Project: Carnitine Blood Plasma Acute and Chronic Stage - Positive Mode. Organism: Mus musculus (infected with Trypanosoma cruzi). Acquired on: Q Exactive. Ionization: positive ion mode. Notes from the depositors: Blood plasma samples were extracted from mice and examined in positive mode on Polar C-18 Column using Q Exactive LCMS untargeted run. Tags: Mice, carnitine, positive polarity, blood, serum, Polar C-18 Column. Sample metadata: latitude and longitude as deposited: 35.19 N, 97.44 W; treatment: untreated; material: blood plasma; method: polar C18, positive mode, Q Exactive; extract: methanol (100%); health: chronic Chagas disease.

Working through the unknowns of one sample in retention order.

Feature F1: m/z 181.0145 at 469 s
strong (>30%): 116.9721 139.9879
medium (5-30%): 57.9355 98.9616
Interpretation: Reads as inorganic or metal-containing ion. Estimated probability 0.80.

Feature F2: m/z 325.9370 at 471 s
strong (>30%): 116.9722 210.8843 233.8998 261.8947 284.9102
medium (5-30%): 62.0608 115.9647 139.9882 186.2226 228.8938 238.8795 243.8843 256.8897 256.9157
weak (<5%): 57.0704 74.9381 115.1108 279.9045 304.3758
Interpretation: Reads as inorganic or metal-containing ion. Estimated probability 0.80.

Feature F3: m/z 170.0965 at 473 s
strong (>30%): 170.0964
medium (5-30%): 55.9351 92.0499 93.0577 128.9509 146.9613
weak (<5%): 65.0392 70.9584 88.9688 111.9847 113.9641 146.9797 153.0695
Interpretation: Precursor loses C6H6 to 92.0499. The ion is C12H12N+.

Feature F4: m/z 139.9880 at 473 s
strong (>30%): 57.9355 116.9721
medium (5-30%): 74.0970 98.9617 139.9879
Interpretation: Reads as inorganic or metal-containing ion. A better scan would help confirm this. Estimated probability 0.78.

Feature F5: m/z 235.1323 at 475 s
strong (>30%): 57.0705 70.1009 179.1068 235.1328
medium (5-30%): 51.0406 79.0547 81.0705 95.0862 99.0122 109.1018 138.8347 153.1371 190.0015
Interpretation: Ion formula probably C14H19O3+. A better scan would help confirm this. Estimated probability 0.86.

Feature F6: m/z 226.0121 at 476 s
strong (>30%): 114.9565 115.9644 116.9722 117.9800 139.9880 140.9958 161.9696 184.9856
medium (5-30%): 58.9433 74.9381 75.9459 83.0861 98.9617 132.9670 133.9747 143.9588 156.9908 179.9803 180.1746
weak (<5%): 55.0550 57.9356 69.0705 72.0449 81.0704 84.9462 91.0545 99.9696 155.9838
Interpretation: Reads as inorganic or metal-containing ion. Estimated probability 0.80.

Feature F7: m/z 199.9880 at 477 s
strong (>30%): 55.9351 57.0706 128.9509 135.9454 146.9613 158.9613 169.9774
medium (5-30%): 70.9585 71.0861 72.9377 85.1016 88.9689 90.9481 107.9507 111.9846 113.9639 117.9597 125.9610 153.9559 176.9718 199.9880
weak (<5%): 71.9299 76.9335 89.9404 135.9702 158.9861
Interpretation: Reads as inorganic or metal-containing ion. Estimated probability 0.80.

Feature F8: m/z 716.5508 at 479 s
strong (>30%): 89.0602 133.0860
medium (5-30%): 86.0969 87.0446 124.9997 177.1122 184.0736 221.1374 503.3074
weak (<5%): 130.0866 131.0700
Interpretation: Main product ions: 503.3074 C22H47O12+, 177.1122 C8H17O4+, 133.0860 C6H13O3+, 89.0602 C4H9O2+, 87.0446 C4H7O2+. Likely formula C36H74O12 ([M+NH4]+, ion C36H78NO12+). Likely class: Organooxygen compounds. Estimated probability 0.75.
Possible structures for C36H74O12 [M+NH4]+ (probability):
  CCCCCCCCCCCCCCOCCOCCOCCOCCOCCOCCOCCOCCOCCOCCOCCO (0.46)
  not listed (0.54)
